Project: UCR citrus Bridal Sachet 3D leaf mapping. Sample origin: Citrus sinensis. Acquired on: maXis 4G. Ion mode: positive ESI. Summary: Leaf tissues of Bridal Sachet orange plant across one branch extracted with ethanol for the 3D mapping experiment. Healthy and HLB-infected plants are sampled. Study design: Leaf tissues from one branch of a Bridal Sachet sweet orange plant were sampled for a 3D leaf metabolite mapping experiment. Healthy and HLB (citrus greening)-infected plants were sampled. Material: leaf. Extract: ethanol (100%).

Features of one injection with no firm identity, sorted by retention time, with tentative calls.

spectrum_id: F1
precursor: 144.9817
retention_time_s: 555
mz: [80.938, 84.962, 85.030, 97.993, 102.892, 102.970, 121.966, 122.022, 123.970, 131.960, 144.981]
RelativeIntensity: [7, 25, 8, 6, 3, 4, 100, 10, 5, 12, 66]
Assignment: Likely inorganic or metal-containing ion.

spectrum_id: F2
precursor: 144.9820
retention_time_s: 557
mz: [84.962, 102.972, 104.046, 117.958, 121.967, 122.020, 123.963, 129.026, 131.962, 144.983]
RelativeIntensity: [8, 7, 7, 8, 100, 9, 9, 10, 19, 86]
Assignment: Likely inorganic or metal-containing ion.

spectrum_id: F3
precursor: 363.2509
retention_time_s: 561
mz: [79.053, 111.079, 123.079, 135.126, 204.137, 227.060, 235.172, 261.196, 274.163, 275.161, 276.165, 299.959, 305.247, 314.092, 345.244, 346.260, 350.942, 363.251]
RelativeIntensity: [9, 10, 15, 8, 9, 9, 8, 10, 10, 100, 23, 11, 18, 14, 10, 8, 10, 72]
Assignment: Candidate ion formulas, none certain: C22H35O4+ (38% of fragment height); C17H35N2O6+ (48% of fragment height). Under C22H35O4+: main product ions: 345.244 C22H33O3+, 305.247 C20H33O2+, 275.161 C17H23O3+, 123.079 C8H11O+, 111.079 C7H11O+, 79.053 C6H7+.

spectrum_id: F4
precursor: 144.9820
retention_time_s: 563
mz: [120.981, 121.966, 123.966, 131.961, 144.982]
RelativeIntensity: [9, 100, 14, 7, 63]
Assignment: Likely inorganic or metal-containing ion.

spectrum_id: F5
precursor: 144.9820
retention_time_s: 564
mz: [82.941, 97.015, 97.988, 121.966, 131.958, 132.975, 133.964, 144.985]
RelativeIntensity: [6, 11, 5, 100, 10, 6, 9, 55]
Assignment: Likely inorganic or metal-containing ion.

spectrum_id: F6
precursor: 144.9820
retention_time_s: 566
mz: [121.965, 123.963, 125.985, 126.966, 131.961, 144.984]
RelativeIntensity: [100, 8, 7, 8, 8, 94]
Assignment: Likely inorganic or metal-containing ion.

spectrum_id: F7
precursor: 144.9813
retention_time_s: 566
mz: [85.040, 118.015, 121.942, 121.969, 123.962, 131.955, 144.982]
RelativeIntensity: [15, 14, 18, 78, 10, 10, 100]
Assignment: Likely inorganic or metal-containing ion. A better scan would help confirm this.

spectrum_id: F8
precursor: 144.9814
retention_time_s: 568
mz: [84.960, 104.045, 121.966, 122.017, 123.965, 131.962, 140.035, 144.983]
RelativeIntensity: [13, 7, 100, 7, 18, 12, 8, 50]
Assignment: Ion formula probably C5H2N2NaS+. A better scan would help confirm this. Much of the strong signal is not assigned to this ion.

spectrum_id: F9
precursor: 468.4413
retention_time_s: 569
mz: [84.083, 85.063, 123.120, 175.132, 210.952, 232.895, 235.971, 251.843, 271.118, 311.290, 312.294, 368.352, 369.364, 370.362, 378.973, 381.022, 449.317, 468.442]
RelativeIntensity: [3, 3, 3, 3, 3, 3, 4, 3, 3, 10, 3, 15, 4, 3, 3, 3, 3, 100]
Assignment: Ion formula probably C29H58NO3+.

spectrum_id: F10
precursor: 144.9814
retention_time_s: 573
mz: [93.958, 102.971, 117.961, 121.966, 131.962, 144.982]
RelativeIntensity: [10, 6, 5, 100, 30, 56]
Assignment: Likely inorganic or metal-containing ion.

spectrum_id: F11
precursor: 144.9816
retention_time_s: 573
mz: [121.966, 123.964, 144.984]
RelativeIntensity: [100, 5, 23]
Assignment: Ion formula probably C5H2N2NaS+. A better scan would help confirm this. Much of the strong signal is not assigned to this ion.

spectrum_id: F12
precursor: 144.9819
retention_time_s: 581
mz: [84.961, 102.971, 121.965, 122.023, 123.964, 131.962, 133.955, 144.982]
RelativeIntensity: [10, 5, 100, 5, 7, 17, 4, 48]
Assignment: Likely inorganic or metal-containing ion.

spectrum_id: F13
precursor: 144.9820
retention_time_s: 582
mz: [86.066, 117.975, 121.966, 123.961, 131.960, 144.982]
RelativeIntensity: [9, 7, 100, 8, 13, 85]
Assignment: Likely inorganic or metal-containing ion.

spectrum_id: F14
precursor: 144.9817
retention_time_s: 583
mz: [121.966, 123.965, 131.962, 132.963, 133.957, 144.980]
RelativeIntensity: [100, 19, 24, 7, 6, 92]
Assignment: Likely inorganic or metal-containing ion.

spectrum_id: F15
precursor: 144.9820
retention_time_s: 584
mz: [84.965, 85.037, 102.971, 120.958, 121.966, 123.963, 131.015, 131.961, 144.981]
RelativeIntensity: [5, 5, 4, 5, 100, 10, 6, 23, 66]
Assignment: Likely inorganic or metal-containing ion.
